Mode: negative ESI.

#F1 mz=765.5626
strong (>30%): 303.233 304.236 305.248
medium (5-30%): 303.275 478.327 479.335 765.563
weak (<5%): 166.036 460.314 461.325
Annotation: Best ion formula, uncertain: C44H79NO7P-. Retention time: 15.6 min. Energy setting: 30.

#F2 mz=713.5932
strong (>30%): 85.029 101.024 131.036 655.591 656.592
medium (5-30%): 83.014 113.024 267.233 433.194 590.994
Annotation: Unknown. Retention time: 15.2 min. Energy setting: 30.

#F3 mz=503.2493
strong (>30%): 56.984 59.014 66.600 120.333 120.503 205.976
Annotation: Best ion formula, uncertain: C24H39O11-. This ion alone may not settle the call. Much of the strong signal is not assigned to this ion. The spectrum may be mixed. Retention time: 15.6 min. Energy setting: 30.

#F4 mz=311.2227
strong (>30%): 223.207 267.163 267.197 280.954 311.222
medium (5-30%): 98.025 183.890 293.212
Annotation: Ion C18H31O4-, likely [M-H]- of C18H32O4; structure open. The spectrum may be mixed. Retention time: 15.1 min. Energy setting: 30.
Fragment ions: 311.222: C18H31O4- precursor | 293.212: C18H29O3- (H2O lost) | 267.197: C16H27O3- (C2H4O lost) | 223.207: C15H27O- (C3H4O3 lost)

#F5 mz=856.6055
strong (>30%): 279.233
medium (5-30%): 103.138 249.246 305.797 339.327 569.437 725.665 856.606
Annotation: Best ion formula, uncertain: C47H87NO10P-. Retention time: 16.0 min. Energy setting: 30.
Fragment ions: 856.606: C47H87NO10P- precursor | 339.327: C22H43O2- | 279.233: C18H31O2-

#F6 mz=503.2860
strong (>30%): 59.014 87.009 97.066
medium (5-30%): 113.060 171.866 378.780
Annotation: No annotation. The spectrum may be mixed. Retention time: 15.1 min. Energy setting: 30.

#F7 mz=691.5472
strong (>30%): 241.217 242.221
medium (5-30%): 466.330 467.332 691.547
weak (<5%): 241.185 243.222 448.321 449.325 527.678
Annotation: Tentatively the lipid PE O-33:0 (C38H78NO7P, [M-H]-). What was isolated is the M+1 isotope of that ion. Retention time: 15.8 min. Energy setting: 30.

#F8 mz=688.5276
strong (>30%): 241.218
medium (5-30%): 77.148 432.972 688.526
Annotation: Tentatively the lipid PE O-33:1 (C38H76NO7P, [M-H]-). A better scan would help confirm this. Retention time: 15.7 min. Energy setting: 30.
Fragment ions: 688.526: C38H75NO7P- precursor | 241.218: C15H29O2-

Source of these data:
Mass spectrometer: Thermo Orbitrap ID-X Tribrid
Run type: pooled QC
Method: negative mode lipidomics, C18
Run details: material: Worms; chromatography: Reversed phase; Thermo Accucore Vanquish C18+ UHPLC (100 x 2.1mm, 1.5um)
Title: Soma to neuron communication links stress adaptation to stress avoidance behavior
